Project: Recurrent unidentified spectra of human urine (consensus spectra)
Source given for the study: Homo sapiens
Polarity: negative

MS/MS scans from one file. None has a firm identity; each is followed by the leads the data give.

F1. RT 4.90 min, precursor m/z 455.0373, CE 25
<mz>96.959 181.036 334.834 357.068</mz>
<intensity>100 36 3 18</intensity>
Likely inorganic or metal-containing ion.

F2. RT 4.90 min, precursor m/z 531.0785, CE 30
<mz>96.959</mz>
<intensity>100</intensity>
<ion>"HO4S-"</ion>
Ion formula probably C21H23O14S-.

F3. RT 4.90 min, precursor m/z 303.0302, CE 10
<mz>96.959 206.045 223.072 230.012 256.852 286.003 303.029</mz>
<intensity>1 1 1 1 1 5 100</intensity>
Mass differences fit NH3 to 286.003, SO3 to 223.072. Ranked ion formulas (unconfirmed): C10H11N2O7S-, score 0.75. The first would be C10H12N2O7S as [M-H]-. If C10H11N2O7S-: main product ions: 286.003 C10H8NO7S-, 230.012 C8H8NO5S-, 223.072 C10H11N2O4-, 206.045 C10H8NO4-, 96.959 HO4S-.

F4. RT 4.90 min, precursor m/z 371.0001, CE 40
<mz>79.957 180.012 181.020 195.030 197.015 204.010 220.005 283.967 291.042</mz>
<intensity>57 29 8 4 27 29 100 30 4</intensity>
Ranked ion formulas (unconfirmed): C13H11N2O7S2-, score 0.17.

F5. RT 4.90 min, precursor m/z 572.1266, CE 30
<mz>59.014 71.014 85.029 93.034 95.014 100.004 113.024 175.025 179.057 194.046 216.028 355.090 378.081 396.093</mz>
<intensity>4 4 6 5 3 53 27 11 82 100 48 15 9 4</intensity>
By mass alone: 113.024 C5H5O3-, 100.004 C3H2NO3-, 85.029 C4H5O2-. Commonly read as 113.024 (hexuronic acid or hexose fragment), though other structures fit. Ranked ion formulas (unconfirmed): C23H26NO16-, score 0.50.

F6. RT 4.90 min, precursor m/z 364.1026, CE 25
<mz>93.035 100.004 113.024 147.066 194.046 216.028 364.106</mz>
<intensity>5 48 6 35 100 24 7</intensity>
By mass alone: 113.024 C5H5O3-, 100.004 C3H2NO3-. Ranked ion formulas (unconfirmed): C17H18NO8-, score 0.27.

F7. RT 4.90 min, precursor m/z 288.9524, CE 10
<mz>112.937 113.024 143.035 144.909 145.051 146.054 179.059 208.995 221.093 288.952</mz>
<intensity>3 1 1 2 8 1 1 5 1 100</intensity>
Mass differences fit SO3 to 208.995.

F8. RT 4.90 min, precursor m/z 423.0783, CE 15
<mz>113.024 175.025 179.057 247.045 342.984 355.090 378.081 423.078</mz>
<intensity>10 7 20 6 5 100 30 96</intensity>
Ranked ion formulas (unconfirmed): C15H19O14-, score 0.58. The first would be C15H20O14 as [M-H]-. If C15H19O14-: assigned ions: 247.045 C9H11O8-, 179.057 C6H11O6-, 175.025 C6H7O6-, 113.024 C5H5O3-.

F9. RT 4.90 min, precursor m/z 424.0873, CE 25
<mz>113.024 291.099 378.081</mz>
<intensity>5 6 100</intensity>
Mass differences fit CH2O2 to 378.081. By mass alone: 113.024 C5H5O3-.

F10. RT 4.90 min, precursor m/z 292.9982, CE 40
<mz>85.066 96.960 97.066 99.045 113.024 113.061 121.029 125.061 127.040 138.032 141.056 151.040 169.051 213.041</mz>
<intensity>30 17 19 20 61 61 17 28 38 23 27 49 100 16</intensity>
<ion>"" "HO4S- (loss of C9H8O5)" "C6H9O- (loss of C3O8S)" "C5H7O2- (loss of C4H2O7S)" "C5H5O3- (loss of C4H4O6S)" "C6H9O2- (loss of C3O7S)" "C7H5O2- (loss of C2H4O7S)" "C7H9O2- (loss of C2O7S)" "C6H7O3- (loss of C3H2O6S)" "C7H6O3-•" "C7H9O3- (loss of C2O6S)" "C8H7O3- (loss of CH2O6S)" "C8H9O4- (loss of CO5S)" "C9H9O6- (loss of SO3)"</ion>
Ion formula probably C9H9O9S-.

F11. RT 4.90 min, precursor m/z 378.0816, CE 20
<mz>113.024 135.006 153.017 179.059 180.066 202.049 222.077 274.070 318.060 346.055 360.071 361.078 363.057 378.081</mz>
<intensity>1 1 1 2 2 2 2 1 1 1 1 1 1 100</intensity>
Mass differences fit H2O to 360.071, CH4O to 346.055, C2H4O2 to 318.060, C6H8O6 to 202.049. By mass alone: 113.024 C5H5O3-. Commonly read as 113.024 (hexuronic acid or hexose fragment), though other structures fit.

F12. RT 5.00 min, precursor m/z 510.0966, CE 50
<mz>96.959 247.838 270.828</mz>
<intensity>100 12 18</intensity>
Likely inorganic or metal-containing ion.

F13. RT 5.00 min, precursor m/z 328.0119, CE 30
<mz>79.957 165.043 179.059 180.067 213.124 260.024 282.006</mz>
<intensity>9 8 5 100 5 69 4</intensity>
<ion>"" "" "" "C9H10NO3- (loss of CHNaO5S)" "" "C9H10NO6S- (loss of CHNaO2)" ""</ion>
Ion formula probably C10H11NNaO8S-. Likely class: Organic sulfuric acids and derivatives. This ion alone may not settle the call.

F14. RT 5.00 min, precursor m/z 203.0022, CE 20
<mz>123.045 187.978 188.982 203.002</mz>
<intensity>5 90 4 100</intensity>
<ion>"C7H7O2- (loss of SO3)" "C6H4O5S-•" "" "precursor"</ion>
Tentatively 4-hydroxy-3-methoxybenzenesulfonic acid, COc1cc(S(=O)(=O)O)ccc1O or a related isomer (C7H8O5S, [M-H]-).
Possible structures for C7H8O5S [M-H]- (probability): 4-hydroxy-3-methoxybenzenesulfonic acid, COc1cc(S(=O)(=O)O)ccc1O: 0.20; 4-Methoxyphenol sulfate, COc1ccc(OS(=O)(=O)O)cc1: 0.03; not listed: 0.77

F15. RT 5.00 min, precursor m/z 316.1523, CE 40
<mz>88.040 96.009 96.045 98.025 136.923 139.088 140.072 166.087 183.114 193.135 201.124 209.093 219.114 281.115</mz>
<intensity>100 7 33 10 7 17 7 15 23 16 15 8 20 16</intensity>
<ion>"C3H6NO2-" "C4H2NO2-" "C5H6NO-" "C4H4NO2-" "" "C7H11N2O- (loss of C6H11NO5)" "C7H10NO2- (loss of C6H12N2O4)" "C9H12NO2- (loss of C4H10N2O4)" "C9H15N2O2- (loss of C4H7NO4)" "C11H17N2O- (loss of C2H5NO5)" "C9H17N2O3- (loss of C4H5NO3)" "C10H13N2O3- (loss of C3H9NO3)" "C12H15N2O2- (loss of CH7NO4)" "C13H17N2O5- (loss of H2O + NH3)"</ion>
Ion C13H22N3O6-, likely [M-H]- of C13H23N3O6; structure open.
Possible structures for C13H23N3O6 [M-H]- (probability): Asp-Ile-Ala, CCC(C)C(NC(=O)C(N)CC(=O)O)C(=O)NC(C)C(=O)O: 0.18; Asp-Leu-Ala, CC(C)CC(NC(=O)C(N)CC(=O)O)C(=O)NC(C)C(=O)O: 0.05; not listed: 0.77

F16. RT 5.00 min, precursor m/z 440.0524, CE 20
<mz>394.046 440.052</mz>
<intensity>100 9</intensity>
Likely inorganic or metal-containing ion. This scan alone may not settle the call.

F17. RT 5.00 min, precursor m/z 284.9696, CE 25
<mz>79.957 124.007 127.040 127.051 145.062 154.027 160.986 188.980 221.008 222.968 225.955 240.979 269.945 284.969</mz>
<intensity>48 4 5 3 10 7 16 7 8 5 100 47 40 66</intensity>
Likely inorganic or metal-containing ion.

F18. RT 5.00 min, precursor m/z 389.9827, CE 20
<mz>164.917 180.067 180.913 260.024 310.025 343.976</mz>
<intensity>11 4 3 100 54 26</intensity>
Mass differences fit CH2O2 to 343.976, SO3 to 310.025.

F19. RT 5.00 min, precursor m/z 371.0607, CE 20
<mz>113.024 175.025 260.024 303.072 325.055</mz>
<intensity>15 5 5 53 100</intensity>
Mass differences fit CH2O2 to 325.055. By mass alone: 113.024 C5H5O3-.

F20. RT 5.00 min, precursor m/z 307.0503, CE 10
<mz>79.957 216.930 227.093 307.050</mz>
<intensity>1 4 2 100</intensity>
The ion is C11H15O8S-. This scan alone may not settle the call.

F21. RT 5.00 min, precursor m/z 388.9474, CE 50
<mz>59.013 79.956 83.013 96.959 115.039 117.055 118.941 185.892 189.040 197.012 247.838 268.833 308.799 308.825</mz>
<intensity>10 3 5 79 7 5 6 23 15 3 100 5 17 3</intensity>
By mass alone: 117.055 C5H9O3-, 59.013 C2H3O2-.

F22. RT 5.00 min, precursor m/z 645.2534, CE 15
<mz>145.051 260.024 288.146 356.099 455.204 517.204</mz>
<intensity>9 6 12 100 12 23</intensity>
Ranked ion formulas (unconfirmed): C28H41N2O15-, score 0.22.

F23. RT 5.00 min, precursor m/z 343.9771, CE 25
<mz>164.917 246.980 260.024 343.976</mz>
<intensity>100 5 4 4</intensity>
Likely inorganic or metal-containing ion.

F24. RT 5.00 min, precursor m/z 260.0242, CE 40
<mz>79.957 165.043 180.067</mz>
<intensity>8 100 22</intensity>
<ion>"" "C8H7NO3-•" "C9H10NO3- (loss of SO3)"</ion>
Tentatively (4-acetamido-2-methoxyphenyl) hydrogen sulfate, COc1cc(NC(C)=O)ccc1OS(=O)(=O)O or a related isomer (C9H11NO6S, [M-H]-). Likely class: Organic sulfuric acids and derivatives.
Possible structures for C9H11NO6S [M-H]- (probability): (4-acetamido-2-methoxyphenyl) hydrogen sulfate, COc1cc(NC(C)=O)ccc1OS(=O)(=O)O: 0.30; not listed: 0.70

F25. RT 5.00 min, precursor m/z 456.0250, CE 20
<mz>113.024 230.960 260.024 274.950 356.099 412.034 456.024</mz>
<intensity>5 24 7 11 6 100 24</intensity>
Likely inorganic or metal-containing ion. This scan alone may not settle the call.

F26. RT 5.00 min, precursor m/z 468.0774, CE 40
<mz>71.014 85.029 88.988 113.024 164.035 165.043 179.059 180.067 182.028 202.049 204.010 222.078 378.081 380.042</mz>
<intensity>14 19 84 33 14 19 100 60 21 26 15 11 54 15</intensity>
By mass alone: 113.024 C5H5O3-, 85.029 C4H5O2-, 71.014 C3H3O2-. Commonly read as 113.024 (hexuronic acid or hexose fragment), though other structures fit. Ranked ion formulas (unconfirmed): C23H18NO8S-, score 0.09.

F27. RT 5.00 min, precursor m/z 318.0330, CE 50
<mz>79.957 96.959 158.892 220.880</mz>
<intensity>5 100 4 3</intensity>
Ranked ion formulas (unconfirmed): C11H13ClN3O4S-, score 0.26.

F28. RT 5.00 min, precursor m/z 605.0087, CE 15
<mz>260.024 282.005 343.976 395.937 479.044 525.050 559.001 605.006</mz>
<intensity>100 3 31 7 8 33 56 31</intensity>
Mass differences fit CH2O2 to 559.001, SO3 to 525.050.

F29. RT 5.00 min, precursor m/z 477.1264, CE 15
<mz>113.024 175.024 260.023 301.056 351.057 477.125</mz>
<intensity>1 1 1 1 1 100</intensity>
<ion>"C5H5O3-" "C6H7O6-" "" "C12H13O9- (loss of C7H12O5)" "C12H15O12- (loss of C7H10O2)" "precursor"</ion>
Ion formula probably C19H25O14-.
